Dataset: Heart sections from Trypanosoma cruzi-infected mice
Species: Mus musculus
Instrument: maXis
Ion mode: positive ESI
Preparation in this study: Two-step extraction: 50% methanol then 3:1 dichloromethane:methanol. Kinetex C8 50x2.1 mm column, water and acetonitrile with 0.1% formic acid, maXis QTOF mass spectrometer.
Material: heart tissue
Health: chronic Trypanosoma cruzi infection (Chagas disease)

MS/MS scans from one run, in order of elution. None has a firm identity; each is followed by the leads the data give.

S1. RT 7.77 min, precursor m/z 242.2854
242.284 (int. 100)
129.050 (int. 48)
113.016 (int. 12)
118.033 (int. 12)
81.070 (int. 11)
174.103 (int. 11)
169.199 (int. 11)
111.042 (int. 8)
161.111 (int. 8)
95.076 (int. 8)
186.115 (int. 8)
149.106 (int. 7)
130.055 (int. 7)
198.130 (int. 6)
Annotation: Tentative composition C16H36N+. A better scan would help confirm this.

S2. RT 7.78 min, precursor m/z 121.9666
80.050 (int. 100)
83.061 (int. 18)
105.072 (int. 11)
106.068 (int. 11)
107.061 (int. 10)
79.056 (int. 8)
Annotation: Likely inorganic or metal-containing ion. A better scan would help confirm this. Estimated probability 0.62.

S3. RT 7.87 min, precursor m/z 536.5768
536.577 (int. 100) C36H74NO+ precursor
284.296 (int. 36) C18H38NO+
88.076 (int. 11) C4H10NO+
102.091 (int. 7) C5H12NO+
285.299 (int. 5)
282.282 (int. 3) C18H36NO+
85.101 (int. 2) C6H13+
116.107 (int. 2) C6H14NO+
83.084 (int. 2)
144.139 (int. 1) C8H18NO+
Annotation: [M+H]+ of C36H73NO; a weak lead is N-octadecyloctadecanamide, CCCCCCCCCCCCCCCCCCNC(=O)CCCCCCCCCCCCCCCCC or something close to it. Estimated probability 0.52.
Ranked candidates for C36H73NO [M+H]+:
  N-octadecyloctadecanamide, CCCCCCCCCCCCCCCCCCNC(=O)CCCCCCCCCCCCCCCCC: 0.52
  CCCCCCCCCCCCCCCCCCNC(=O)CCCCCCCCCCCCCCC(C)C (in silico): 0.03
  other: 0.45
